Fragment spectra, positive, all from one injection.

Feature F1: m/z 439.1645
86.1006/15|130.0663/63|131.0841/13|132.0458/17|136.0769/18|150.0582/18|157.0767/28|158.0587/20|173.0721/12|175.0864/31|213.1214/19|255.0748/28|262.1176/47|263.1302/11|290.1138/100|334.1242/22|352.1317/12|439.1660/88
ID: Best ion formula, uncertain: C19H27N4O6S+. This scan alone may not settle the call. It comes off at 2.5 min.
Peak assignments: m/z 130.0663 C9H8N+; m/z 132.0458 C8H6NO+; m/z 136.0769 C8H10NO+; m/z 150.0582 C5H12NO2S+; m/z 157.0767 C10H9N2+; m/z 173.0721 C10H9N2O+; m/z 175.0864 C10H11N2O+; m/z 213.1214 C5H17N4O5+; m/z 290.1138 C14H16N3O4+; m/z 334.1242 C16H20N3O3S+; m/z 352.1317 C19H18N3O4+ (loss of H9NO2S); m/z 439.1660 precursor

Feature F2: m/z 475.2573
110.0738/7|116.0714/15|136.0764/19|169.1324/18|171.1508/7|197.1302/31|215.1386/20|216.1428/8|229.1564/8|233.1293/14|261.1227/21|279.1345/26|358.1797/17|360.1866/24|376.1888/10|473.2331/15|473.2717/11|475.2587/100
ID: Likely formula C24H34N4O6 ([M+H]+, ion C24H35N4O6+). This scan alone may not settle the call. It comes off at 2.5 min.
Peak assignments: m/z 116.0714 C5H10NO2+; m/z 136.0764 C8H10NO+; m/z 171.1508 C9H19N2O+; m/z 197.1302 C10H17N2O2+; m/z 229.1564 C11H21N2O3+; m/z 233.1293 C13H17N2O2+; m/z 279.1345 C14H19N2O4+; m/z 360.1866 C23H24N2O2+•; m/z 376.1888 C19H26N3O5+ (loss of C5H9NO); m/z 475.2587 precursor
Structure candidates for C24H34N4O6 [M+H]+, most likely first: 0.07 CC(C)C(N)C(=O)N1CCCC1C(=O)NC(Cc1ccc(O)cc1)C(=O)N1CCCC1C(=O)O (in silico); 0.03 CC(C)C(NC(=O)C1CCCN1C(=O)C(N)Cc1ccc(O)cc1)C(=O)N1CCCC1C(=O)O (in silico); 0.90 none of these

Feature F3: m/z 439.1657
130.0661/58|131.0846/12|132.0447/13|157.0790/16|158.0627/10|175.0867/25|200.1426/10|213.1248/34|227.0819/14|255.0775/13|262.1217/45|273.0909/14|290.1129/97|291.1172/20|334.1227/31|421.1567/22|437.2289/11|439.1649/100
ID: Best ion formula, uncertain: C19H27N4O6S+. This scan alone may not settle the call. It comes off at 2.5 min.
Peak assignments: m/z 130.0661 C9H8N+; m/z 132.0447 C8H6NO+; m/z 175.0867 C10H11N2O+; m/z 213.1248 C10H17N2O3+; m/z 273.0909 C11H17N2O4S+; m/z 334.1227 C16H20N3O3S+; m/z 421.1567 C19H25N4O5S+ (loss of H2O); m/z 439.1649 precursor

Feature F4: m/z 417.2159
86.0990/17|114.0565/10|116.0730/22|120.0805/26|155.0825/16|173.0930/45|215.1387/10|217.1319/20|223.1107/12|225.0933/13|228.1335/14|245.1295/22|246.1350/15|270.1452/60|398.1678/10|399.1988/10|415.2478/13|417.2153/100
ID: Likely formula C21H28N4O5 ([M+H]+, ion C21H29N4O5+). This scan alone may not settle the call. It comes off at 2.5 min.
Peak assignments: m/z 120.0805 C8H10N+; m/z 155.0825 C7H11N2O2+; m/z 173.0930 C7H13N2O3+; m/z 215.1387 C10H19N2O3+; m/z 223.1107 C14H13N3+•; m/z 225.0933 C15H13O2+; m/z 245.1295 C14H17N2O2+; m/z 246.1350 C11H20NO5+; m/z 270.1452 C12H20N3O4+; m/z 417.2153 precursor
Structure candidates for C21H28N4O5 [M+H]+, most likely first: 0.45 NC(Cc1ccccc1)C(=O)N1CCCC1C(=O)NCC(=O)N1CCCC1C(=O)O; 0.05 O=C(O)CNC(=O)C1CCCN1C(=O)C(Cc1ccccc1)NC(=O)C1CCCN1; 0.50 none of these

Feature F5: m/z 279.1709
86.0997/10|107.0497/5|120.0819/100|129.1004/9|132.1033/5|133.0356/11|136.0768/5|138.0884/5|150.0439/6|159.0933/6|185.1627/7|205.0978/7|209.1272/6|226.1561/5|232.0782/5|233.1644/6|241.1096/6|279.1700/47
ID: Likely formula C15H22N2O3 ([M+H]+, ion C15H23N2O3+). Class: Carboxylic acids and derivatives. It comes off at 2.5 min.
Peak assignments: m/z 107.0497 C7H7O+; m/z 120.0819 C8H10N+; m/z 132.1033 C6H14NO2+; m/z 136.0768 C8H10NO+; m/z 159.0933 C10H11N2+; m/z 205.0978 C11H13N2O2+ (loss of C4H10O); m/z 279.1700 precursor

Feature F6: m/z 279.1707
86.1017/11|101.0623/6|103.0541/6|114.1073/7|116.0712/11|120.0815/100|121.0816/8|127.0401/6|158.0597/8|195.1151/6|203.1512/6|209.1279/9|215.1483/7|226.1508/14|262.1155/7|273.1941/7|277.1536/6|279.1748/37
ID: Likely formula C15H22N2O3 ([M+H]+, ion C15H23N2O3+). Class: Carboxylic acids and derivatives. It comes off at 2.6 min.
Peak assignments: m/z 103.0541 C8H7+; m/z 116.0712 C5H10NO2+; m/z 120.0815 C8H10N+; m/z 127.0401 C6H7O3+; m/z 279.1748 precursor

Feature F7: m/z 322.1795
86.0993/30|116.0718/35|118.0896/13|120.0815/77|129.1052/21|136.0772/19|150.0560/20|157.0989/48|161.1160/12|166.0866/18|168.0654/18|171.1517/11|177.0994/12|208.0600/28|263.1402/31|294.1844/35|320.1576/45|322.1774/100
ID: Fragments with one fitting formula: 136.0772 C8H10NO+, 120.0815 C8H10N+, 116.0718 C5H10NO2+. Commonly read as 136.0772 (tyrosine immonium), 120.0815 (phenylalanine immonium), though other structures fit. No confident formula. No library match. It comes off at 2.6 min.

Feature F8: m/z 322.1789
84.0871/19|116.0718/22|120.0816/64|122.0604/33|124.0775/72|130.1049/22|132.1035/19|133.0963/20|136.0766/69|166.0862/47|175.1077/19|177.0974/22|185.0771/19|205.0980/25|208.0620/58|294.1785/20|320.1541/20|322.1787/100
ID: Fragments with one fitting formula: 136.0766 C8H10NO+, 132.1035 C6H14NO2+, 120.0816 C8H10N+, 116.0718 C5H10NO2+. Commonly read as 136.0766 (tyrosine immonium), 120.0816 (phenylalanine immonium), though other structures fit. No confident formula. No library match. It comes off at 2.6 min.

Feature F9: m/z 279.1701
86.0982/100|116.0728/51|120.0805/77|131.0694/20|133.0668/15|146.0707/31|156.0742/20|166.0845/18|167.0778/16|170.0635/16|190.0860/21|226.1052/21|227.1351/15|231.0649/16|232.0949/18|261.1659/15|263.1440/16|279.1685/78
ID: Fragments with one fitting formula: 120.0805 C8H10N+. Commonly read as 120.0805 (phenylalanine immonium), though other structures fit. No confident formula. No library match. It comes off at 2.6 min.

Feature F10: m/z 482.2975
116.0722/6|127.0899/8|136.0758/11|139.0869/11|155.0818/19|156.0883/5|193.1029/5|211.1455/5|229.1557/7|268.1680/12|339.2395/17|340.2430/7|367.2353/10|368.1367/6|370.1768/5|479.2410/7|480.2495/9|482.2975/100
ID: Likely formula C23H39N5O6 ([M+H]+, ion C23H40N5O6+). Class: Polypeptides. This scan alone may not settle the call. It comes off at 2.6 min.
Peak assignments: m/z 136.0758 C8H10NO+; m/z 139.0869 C7H11N2O+; m/z 155.0818 C7H11N2O2+; m/z 156.0883 C5H10N5O+; m/z 193.1029 C15H13+; m/z 211.1455 C11H19N2O2+; m/z 229.1557 C11H21N2O3+; m/z 339.2395 C17H31N4O3+; m/z 367.2353 C18H31N4O4+; m/z 482.2975 precursor

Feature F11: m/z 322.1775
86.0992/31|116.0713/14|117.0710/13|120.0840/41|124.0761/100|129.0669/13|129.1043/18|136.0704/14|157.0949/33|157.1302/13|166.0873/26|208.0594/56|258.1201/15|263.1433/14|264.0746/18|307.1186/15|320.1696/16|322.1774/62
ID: Best ion formula, uncertain: C16H24N3O4+. This scan alone may not settle the call. It comes off at 2.6 min.

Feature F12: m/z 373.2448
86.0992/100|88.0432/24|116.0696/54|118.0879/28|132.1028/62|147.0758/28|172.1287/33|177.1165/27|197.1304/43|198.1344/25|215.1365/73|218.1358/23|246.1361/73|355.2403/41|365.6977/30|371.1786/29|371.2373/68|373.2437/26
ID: Best ion formula, uncertain: C17H33N4O5+. This scan alone may not settle the call. It comes off at 2.6 min.

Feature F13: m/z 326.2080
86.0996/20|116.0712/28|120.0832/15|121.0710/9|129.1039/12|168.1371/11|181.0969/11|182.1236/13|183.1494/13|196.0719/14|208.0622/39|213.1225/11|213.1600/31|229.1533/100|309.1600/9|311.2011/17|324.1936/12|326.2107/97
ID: Composition C16H28N3O4+; not identified further. This scan alone may not settle the call. It comes off at 2.6 min.

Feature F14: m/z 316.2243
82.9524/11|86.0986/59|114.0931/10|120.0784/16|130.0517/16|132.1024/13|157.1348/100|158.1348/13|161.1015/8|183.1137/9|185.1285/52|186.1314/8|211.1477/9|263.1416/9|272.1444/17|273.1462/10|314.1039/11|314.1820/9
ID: Likely formula C15H29N3O4 ([M+H]+, ion C15H30N3O4+). This scan alone may not settle the call. It comes off at 2.6 min.
Peak assignments: m/z 132.1024 C6H14NO2+; m/z 157.1348 C8H17N2O+; m/z 183.1137 C9H15N2O2+; m/z 185.1285 C9H17N2O2+

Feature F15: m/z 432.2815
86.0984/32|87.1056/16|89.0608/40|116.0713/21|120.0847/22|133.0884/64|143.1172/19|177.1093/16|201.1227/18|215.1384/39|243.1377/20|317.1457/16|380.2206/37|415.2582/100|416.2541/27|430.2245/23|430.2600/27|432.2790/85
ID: Mass differences fit NH3 to 415.2582. Fragments with one fitting formula: 116.0713 C5H10NO2+, 89.0608 C4H9O2+. Commonly read as 89.0608 (polyethylene glycol unit), though other structures fit. No confident formula. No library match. It comes off at 2.6 min.

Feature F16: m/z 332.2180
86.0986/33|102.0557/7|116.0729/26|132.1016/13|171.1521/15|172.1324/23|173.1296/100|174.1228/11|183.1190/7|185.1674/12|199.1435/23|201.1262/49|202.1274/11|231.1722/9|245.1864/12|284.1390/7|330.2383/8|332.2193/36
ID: Likely formula C15H29N3O5 ([M+H]+, ion C15H30N3O5+). It comes off at 2.7 min.
Peak assignments: m/z 102.0557 C4H8NO2+; m/z 132.1016 C6H14NO2+; m/z 173.1296 C8H17N2O2+; m/z 201.1262 C12H15N3+•; m/z 231.1722 C11H23N2O3+; m/z 245.1864 C12H25N2O3+ (loss of C3H5NO2); m/z 332.2193 precursor
Structure candidates for C15H29N3O5 [M+H]+, most likely first: 0.14 Ser-Ile-Ile, CCC(C)C(NC(=O)C(NC(=O)C(N)CO)C(C)CC)C(=O)O; 0.11 Ser-Ile-Leu, CCC(C)C(NC(=O)C(N)CO)C(=O)NC(CC(C)C)C(=O)O; 0.10 Ser-Leu-Leu, CC(C)CC(NC(=O)C(CC(C)C)NC(=O)C(N)CO)C(=O)O; 0.08 Thr-Val-Leu, CC(C)CC(NC(=O)C(NC(=O)C(N)C(C)O)C(C)C)C(=O)O; 0.08 Ser-Leu-Ile, CCC(C)C(NC(=O)C(CC(C)C)NC(=O)C(N)CO)C(=O)O; 0.49 none of these

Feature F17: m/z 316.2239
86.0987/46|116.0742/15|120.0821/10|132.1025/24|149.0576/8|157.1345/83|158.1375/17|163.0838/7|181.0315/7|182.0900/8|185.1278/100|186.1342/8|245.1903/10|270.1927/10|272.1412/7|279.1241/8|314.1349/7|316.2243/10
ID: Composition C15H30N3O4+; not identified further. This scan alone may not settle the call. It comes off at 2.7 min.

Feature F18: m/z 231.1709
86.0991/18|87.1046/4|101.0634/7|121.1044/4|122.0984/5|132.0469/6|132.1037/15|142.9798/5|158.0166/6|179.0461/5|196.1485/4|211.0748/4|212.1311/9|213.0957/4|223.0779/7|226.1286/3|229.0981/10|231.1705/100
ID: Best ion formula, uncertain: C11H23N2O3+. This scan alone may not settle the call. It comes off at 2.7 min.

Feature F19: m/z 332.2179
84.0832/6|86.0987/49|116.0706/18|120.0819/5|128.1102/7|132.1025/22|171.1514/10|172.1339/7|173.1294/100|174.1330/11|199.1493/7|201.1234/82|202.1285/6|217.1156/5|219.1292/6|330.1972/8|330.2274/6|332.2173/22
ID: Likely formula C15H29N3O5 ([M+H]+, ion C15H30N3O5+). This scan alone may not settle the call. It comes off at 2.7 min.
Peak assignments: m/z 116.0706 C5H10NO2+; m/z 120.0819 C8H10N+; m/z 132.1025 C6H14NO2+; m/z 172.1339 C9H18NO2+; m/z 173.1294 C8H17N2O2+; m/z 201.1234 C9H17N2O3+; m/z 332.2173 precursor

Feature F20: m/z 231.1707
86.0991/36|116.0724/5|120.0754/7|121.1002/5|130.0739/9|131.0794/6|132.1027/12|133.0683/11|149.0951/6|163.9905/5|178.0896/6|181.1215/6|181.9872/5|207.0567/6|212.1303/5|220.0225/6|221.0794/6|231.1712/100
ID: Composition C11H23N2O3+; not identified further. This scan alone may not settle the call. It comes off at 2.7 min.

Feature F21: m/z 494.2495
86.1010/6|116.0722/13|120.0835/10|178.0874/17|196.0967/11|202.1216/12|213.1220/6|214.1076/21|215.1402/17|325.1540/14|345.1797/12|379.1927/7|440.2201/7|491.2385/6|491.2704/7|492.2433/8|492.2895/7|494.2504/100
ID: Mass differences fit 3 H2O to 440.2201. No confident formula. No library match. It comes off at 2.7 min.

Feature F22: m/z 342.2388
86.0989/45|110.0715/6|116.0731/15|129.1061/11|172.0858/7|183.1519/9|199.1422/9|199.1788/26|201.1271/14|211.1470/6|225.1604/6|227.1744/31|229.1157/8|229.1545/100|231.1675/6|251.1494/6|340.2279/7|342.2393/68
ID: Composition C17H32N3O4+; not identified further. This scan alone may not settle the call. It comes off at 2.7 min.

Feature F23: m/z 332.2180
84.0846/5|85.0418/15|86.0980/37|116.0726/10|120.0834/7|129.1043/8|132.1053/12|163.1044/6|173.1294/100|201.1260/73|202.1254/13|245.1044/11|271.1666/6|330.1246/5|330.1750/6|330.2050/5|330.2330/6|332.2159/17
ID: Composition C15H30N3O5+; not identified further. This scan alone may not settle the call. It comes off at 2.7 min.
Peak assignments: m/z 173.1294 C8H17N2O2+; m/z 201.1260 C12H15N3+•; m/z 271.1666 C13H23N2O4+ (loss of C2H7NO); m/z 332.2159 precursor
Structure candidates for C15H29N3O5 [M+H]+, most likely first: 0.16 Ser-Leu-Leu, CC(C)CC(NC(=O)C(CC(C)C)NC(=O)C(N)CO)C(=O)O; 0.13 Ser-Ile-Ile, CCC(C)C(NC(=O)C(NC(=O)C(N)CO)C(C)CC)C(=O)O; 0.09 Ser-Ile-Leu, CCC(C)C(NC(=O)C(N)CO)C(=O)NC(CC(C)C)C(=O)O; 0.07 Ser-Leu-Ile, CCC(C)C(NC(=O)C(CC(C)C)NC(=O)C(N)CO)C(=O)O; 0.55 none of these

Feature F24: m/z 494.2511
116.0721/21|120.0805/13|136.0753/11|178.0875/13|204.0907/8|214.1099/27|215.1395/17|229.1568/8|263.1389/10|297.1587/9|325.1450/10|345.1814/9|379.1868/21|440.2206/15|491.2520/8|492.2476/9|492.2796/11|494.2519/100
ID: Mass differences fit 3 H2O to 440.2206. Fragments with one fitting formula: 120.0805 C8H10N+. Commonly read as 120.0805 (phenylalanine immonium), though other structures fit. No confident formula. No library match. It comes off at 2.7 min.

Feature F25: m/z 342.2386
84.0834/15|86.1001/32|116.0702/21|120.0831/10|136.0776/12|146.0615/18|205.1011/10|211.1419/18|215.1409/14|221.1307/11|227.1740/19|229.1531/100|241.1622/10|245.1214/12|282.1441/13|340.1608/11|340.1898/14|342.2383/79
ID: Best ion formula, uncertain: C17H32N3O4+. It comes off at 2.7 min.

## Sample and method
Species: Mus musculus
MS platform: maXis
This injection: material: feces; treatment: high-fat diet; strain: C57Bl/6; health: Colon, NASH, obese, CD8KO; method: reverse phase C18, ESI positive, maXis Impact HD; antibiotics: none; genotype: Cd8a knockout; time: 11 months; extract: ethanol-water (9:1)
Dataset: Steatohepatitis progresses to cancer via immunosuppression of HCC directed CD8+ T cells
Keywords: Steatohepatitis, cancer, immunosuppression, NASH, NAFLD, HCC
